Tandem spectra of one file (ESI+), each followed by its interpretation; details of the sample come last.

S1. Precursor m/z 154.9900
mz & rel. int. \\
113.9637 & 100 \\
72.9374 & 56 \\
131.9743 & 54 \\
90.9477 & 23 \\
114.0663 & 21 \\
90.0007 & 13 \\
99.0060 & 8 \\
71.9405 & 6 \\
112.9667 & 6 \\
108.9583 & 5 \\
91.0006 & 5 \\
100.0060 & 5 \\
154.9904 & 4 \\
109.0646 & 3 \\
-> Reads as inorganic or metal-containing ion. Estimated probability 0.80. Elutes at 7.3 min.

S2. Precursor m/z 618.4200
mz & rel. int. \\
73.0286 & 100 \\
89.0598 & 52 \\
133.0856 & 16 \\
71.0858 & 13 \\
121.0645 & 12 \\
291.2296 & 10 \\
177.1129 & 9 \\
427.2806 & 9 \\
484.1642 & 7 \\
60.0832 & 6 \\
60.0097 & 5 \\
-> Ion C32H60NO10+, likely [M+NH4]+ of C32H56O10; structure open. Estimated probability 0.85. Elutes at 7.2 min.
Structure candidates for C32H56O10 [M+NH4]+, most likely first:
CCCCCCCCCc1ccc(OCCOCCOCCOCCOCCOCCOCCOCCOC=O)cc1 (in silico) (16%)
CCCCCCCCCc1ccc(OCCOCCOCCOCCOCCOCCOCCOCCC(=O)O)cc1 (12%)
CCCCCCCCCc1ccc(OCCOCCOCCOCCOCCOCCOCCOCC(=O)OC)cc1 (5%)
not listed (67%)
Peaks:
71.0858 = C5H11+
73.0286 = C3H5O2+
89.0598 = C4H9O2+
121.0645 = C8H9O+
133.0856 = C6H13O3+
177.1129 = C8H17O4+

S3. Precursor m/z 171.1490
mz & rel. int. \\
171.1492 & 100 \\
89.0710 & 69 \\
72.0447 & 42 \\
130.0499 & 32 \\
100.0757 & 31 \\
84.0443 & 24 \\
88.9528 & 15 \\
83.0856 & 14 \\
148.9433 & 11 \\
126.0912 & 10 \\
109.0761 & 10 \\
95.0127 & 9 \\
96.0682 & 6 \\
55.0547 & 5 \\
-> [M+H]+ of C9H18N2O; a weak lead is 3-Cyclohexyl-1,1-dimethylurea, CN(C)C(=O)NC1CCCCC1 or something close to it. Estimated probability 0.55. Elutes at 7.2 min.
Structure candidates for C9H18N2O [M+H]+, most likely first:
3-Cyclohexyl-1,1-dimethylurea, CN(C)C(=O)NC1CCCCC1 (43%)
not listed (57%)
Peaks:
55.0547 = C4H7+
72.0447 = C3H6NO+ (C6H13N lost)
83.0856 = C6H11+ (C3H8N2O lost)
84.0443 = C4H6NO+ (C5H13N lost)
89.0710 = C3H9N2O+ (C6H10 lost)
100.0757 = C5H10NO+ (C4H9N lost)
109.0761 = C6H9N2+ (C3H10O lost)
126.0912 = C7H12NO+ (C2H7N lost)
171.1492 = C9H19N2O+ precursor

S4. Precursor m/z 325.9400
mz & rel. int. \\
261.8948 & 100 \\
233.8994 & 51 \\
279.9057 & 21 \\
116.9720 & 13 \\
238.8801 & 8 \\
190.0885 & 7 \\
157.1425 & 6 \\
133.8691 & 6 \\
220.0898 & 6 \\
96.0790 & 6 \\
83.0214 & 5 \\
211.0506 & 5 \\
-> Reads as inorganic or metal-containing ion. Estimated probability 0.80. Elutes at 7.4 min.

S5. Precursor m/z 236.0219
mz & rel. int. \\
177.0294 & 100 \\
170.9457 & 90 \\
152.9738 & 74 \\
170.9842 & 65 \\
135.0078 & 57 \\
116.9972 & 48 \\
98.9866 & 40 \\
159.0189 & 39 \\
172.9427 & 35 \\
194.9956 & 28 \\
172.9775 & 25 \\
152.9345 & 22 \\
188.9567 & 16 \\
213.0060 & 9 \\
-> Reads as inorganic or metal-containing ion. Estimated probability 0.80. Elutes at 7.1 min.

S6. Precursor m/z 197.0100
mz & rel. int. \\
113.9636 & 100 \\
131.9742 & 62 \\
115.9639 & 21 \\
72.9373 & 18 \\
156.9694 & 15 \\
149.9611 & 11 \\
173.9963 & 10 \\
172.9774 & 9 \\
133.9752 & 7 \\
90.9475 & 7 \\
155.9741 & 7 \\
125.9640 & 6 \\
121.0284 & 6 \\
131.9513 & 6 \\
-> Reads as inorganic or metal-containing ion. Estimated probability 0.80. Elutes at 7.0 min.

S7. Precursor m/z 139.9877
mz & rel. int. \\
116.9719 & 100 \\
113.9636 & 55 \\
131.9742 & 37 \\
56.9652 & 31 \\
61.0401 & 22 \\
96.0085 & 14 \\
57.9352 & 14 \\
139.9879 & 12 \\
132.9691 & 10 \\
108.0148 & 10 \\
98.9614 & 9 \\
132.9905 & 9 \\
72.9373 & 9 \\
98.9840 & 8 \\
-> Reads as inorganic or metal-containing ion. Estimated probability 0.80. Elutes at 7.2 min.

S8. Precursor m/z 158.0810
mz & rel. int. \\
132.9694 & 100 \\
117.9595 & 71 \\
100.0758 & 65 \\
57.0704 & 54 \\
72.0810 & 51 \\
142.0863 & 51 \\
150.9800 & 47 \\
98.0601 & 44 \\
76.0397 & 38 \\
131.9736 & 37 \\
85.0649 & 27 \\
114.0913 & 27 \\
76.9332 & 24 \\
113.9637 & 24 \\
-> Ion C7H12NO3+, likely [M+H]+ of C7H11NO3; structure open. Some main peaks are unassigned, so the spectrum may be mixed. Elutes at 7.2 min.

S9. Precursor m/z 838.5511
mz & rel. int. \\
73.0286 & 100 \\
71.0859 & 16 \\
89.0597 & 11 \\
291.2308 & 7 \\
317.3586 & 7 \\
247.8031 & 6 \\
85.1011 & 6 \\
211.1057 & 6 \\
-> [M+NH4]+ of C42H76O15; a weak lead is CCCCCCCCCc1ccc(OCCOCCOCCOCCOCCOCCOCCOCCOCCOCCOCCOCCOCC(=O)OC)cc1 or something close to it. Estimated probability 0.51. Elutes at 7.1 min.
Structure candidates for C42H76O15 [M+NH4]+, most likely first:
CCCCCCCCCc1ccc(OCCOCCOCCOCCOCCOCCOCCOCCOCCOCCOCCOCCOCCC(=O)O)cc1 (20%)
CCCCCCCCCc1ccc(OCCOCCOCCOCCOCCOCCOCCOCCOCCOCCOCCOCCOCCOC=O)cc1 (in silico) (13%)
CCCCCCCCCc1ccc(OCCOCCOCCOCCOCCOCCOCCOCCOCCOCCOCCOCCOCC(=O)OC)cc1 (5%)
not listed (62%)
Peaks:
71.0859 = C5H11+
73.0286 = C3H5O2+
85.1011 = C6H13+
89.0597 = C4H9O2+
291.2308 = C19H31O2+

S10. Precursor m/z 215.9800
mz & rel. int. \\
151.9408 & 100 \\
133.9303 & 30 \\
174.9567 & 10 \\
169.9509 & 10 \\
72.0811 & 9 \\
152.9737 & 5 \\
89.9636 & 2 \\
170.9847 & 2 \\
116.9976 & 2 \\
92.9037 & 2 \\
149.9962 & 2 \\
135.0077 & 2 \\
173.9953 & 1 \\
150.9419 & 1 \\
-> Reads as inorganic or metal-containing ion. Estimated probability 0.80. Elutes at 7.2 min.

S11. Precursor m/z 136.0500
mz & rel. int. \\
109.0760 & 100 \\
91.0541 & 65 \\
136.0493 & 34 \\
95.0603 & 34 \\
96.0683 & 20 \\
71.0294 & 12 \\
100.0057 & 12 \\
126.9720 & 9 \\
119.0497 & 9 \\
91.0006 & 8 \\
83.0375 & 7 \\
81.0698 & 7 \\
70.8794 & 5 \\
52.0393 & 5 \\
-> Small ions: 91.0541 C7H7+, 81.0698 C6H9+. No formula scored well. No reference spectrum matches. Elutes at 7.3 min.

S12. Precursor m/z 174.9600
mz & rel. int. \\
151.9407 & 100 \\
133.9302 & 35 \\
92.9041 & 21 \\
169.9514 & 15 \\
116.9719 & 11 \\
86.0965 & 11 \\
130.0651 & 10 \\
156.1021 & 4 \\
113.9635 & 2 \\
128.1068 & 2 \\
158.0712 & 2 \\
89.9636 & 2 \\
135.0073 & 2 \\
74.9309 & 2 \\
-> Reads as inorganic or metal-containing ion. A better scan would help confirm this. Estimated probability 0.78. Elutes at 7.4 min.

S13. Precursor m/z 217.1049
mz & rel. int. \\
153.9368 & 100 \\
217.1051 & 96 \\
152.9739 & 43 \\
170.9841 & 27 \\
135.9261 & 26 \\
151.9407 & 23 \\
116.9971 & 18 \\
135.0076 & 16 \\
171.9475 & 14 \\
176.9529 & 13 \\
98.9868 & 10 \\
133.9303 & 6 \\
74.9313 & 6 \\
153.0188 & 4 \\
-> Reads as inorganic or metal-containing ion. Estimated probability 0.80. Elutes at 7.1 min.

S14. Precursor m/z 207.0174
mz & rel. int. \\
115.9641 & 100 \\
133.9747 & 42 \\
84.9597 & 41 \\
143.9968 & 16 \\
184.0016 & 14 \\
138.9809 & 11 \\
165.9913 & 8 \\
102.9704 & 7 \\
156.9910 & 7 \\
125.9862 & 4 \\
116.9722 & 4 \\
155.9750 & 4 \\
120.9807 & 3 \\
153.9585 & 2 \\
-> Reads as inorganic or metal-containing ion. Estimated probability 0.80. Elutes at 7.4 min.

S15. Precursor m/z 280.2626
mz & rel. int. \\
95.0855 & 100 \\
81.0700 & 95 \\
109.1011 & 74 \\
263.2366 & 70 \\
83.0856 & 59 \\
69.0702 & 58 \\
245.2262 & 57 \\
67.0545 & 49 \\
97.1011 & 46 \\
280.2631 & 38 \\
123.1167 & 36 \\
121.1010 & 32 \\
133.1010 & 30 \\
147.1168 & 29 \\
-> Tentatively the lipid FA 18:2 amide (C18H33NO, [M+H]+). Estimated probability 0.52. Elutes at 7.2 min.
Peaks:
67.0545 = C5H7+
69.0702 = C5H9+
81.0700 = C6H9+
83.0856 = C6H11+
95.0855 = C7H11+
97.1011 = C7H13+
109.1011 = C8H13+
121.1010 = C9H13+
123.1167 = C9H15+
133.1010 = C10H13+
147.1168 = C11H15+
245.2262 = C18H29+ (H2O + NH3 lost)
263.2366 = C18H31O+ (NH3 lost)
280.2631 = C18H34NO+ precursor

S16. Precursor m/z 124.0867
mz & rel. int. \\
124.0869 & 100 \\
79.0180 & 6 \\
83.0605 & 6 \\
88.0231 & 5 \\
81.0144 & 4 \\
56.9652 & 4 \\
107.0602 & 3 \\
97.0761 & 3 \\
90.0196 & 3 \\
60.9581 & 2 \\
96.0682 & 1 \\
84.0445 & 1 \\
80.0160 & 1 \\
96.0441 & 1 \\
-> Ion formula C6H10N3+; adduct and structure open. Elutes at 7.2 min.

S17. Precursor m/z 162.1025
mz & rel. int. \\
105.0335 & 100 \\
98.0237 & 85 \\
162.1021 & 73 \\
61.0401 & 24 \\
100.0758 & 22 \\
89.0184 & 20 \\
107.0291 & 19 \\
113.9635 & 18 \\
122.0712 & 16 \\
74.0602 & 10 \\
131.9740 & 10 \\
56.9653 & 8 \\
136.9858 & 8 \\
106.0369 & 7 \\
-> Tentative composition C9H12N3+. The call may need more than this one scan. Elutes at 7.4 min.

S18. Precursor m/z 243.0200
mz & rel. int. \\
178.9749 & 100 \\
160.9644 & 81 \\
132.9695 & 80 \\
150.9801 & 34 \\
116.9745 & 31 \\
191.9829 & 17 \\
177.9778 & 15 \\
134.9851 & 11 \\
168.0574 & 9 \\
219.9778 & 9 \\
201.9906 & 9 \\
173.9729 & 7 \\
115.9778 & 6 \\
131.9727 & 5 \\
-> Reads as inorganic or metal-containing ion. Estimated probability 0.80. Elutes at 7.1 min.

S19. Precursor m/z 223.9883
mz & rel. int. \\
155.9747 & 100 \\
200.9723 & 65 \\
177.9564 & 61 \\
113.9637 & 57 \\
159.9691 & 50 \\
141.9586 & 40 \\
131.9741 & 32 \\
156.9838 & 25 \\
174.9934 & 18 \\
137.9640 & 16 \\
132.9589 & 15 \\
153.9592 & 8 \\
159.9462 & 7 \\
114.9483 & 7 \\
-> Reads as inorganic or metal-containing ion. Estimated probability 0.80. Elutes at 7.3 min.

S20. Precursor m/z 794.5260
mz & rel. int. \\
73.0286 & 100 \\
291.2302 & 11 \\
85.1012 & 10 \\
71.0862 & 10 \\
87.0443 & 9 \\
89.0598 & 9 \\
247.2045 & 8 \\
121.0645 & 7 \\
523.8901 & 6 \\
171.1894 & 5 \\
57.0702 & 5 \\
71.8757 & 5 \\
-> Ion C40H76NO14+, likely [M+NH4]+ of C40H72O14; structure open. Estimated probability 0.81. Elutes at 7.1 min.
Structure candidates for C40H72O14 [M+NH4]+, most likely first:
CCCCCCCCCc1ccc(OCCOCCOCCOCCOCCOCCOCCOCCOCCOCCOCCOCC(=O)OC)cc1 (12%)
CCCCCCCCCc1ccc(OCCOCCOCCOCCOCCOCCOCCOCCOCCOCCOCCOCCC(=O)O)cc1 (10%)
CCCCCCCCCc1ccc(OCCOCCOCCOCCOCCOCCOCCOCCOCCOCCOCCOCCOC=O)cc1 (in silico) (6%)
not listed (72%)
Peaks:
57.0702 = C4H9+
71.0862 = C5H11+
73.0286 = C3H5O2+
85.1012 = C6H13+
87.0443 = C4H7O2+
89.0598 = C4H9O2+
121.0645 = C8H9O+
247.2045 = C17H27O+

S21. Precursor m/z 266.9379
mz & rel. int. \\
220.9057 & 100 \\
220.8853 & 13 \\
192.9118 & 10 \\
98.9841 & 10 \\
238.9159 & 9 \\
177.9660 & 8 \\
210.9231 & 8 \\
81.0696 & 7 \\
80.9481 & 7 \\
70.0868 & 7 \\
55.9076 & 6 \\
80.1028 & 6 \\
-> Reads as inorganic or metal-containing ion. A better scan would help confirm this. Estimated probability 0.74. Elutes at 7.2 min.

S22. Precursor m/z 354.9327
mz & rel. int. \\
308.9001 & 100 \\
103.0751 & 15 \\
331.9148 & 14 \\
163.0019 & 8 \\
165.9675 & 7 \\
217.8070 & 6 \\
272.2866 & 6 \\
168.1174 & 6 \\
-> Reads as inorganic or metal-containing ion. Estimated probability 0.80. Elutes at 7.1 min.

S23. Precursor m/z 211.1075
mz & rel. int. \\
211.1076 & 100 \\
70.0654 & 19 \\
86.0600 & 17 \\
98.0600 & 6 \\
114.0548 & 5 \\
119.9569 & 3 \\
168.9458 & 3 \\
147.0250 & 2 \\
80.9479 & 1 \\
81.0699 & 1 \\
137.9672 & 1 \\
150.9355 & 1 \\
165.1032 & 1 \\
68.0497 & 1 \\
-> [M+H]+ of C10H14N2O3; a weak lead is Cyclic-Pro-hyp, O=C1C2CC(O)CN2C(=O)C2CCCN12 or something close to it. Estimated probability 0.60. Elutes at 7.2 min.
Structure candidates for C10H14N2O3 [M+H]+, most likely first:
Cyclic-Pro-hyp, O=C1C2CC(O)CN2C(=O)C2CCCN12 (60%)
not listed (40%)
Peaks:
70.0654 = C4H8N+
81.0699 = C6H9+
86.0600 = C4H8NO+
98.0600 = C5H8NO+
114.0548 = C5H8NO2+ (C5H7NO lost)
211.1076 = C10H15N2O3+ precursor

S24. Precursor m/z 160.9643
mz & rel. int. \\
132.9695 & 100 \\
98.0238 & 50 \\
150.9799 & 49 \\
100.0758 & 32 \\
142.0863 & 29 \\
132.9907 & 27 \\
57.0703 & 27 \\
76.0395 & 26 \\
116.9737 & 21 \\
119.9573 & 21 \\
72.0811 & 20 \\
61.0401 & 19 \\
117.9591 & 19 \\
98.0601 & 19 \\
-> Reads as inorganic or metal-containing ion. A better scan would help confirm this. Estimated probability 0.78. Elutes at 7.4 min.

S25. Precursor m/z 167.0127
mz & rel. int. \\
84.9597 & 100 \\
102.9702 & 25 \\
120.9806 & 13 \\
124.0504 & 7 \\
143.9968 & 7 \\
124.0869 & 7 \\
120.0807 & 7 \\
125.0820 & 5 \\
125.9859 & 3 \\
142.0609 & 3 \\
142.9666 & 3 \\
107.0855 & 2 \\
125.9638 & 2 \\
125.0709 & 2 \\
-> Reads as inorganic or metal-containing ion. A better scan would help confirm this. Estimated probability 0.78. Elutes at 7.0 min.

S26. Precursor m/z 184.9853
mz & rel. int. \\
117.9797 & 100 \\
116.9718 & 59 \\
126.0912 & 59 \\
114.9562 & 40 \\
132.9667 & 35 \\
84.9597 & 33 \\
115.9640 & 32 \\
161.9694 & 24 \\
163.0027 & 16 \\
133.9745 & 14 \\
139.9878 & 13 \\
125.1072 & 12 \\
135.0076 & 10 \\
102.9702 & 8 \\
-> Reads as inorganic or metal-containing ion. Estimated probability 0.80. Elutes at 6.9 min.

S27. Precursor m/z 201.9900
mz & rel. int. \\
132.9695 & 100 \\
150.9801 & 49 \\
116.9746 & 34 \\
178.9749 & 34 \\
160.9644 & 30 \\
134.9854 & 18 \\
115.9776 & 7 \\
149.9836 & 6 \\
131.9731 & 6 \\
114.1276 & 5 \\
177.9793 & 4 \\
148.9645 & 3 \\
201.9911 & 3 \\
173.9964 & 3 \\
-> Reads as inorganic or metal-containing ion. Estimated probability 0.80. Elutes at 7.4 min.

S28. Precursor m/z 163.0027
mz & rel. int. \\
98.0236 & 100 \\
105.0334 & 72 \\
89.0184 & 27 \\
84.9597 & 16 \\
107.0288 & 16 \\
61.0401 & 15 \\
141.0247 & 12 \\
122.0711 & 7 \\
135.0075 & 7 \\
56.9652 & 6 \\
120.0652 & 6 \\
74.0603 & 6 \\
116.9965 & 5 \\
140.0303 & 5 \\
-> Small ions: 98.0236 C4H4NO2+. No formula scored well. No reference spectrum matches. Elutes at 7.0 min.

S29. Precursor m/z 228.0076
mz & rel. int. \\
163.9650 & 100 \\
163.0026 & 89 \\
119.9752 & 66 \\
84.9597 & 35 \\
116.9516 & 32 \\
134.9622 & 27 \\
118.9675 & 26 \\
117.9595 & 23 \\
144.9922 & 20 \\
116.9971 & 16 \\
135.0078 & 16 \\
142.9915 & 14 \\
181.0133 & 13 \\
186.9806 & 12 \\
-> Reads as inorganic or metal-containing ion. Estimated probability 0.80. Elutes at 7.4 min.

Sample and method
Sample origin: Homo sapiens
Acquired on: Q Exactive
Preparation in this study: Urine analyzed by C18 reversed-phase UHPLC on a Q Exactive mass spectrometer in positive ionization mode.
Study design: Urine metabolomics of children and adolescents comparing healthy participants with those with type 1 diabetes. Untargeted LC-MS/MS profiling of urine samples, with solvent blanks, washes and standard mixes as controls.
Method: C18 RP-UHPLC positive mode, Q Exactive
Material: urine
Clinical group: healthy
Data set: SEED Grants - - Urine
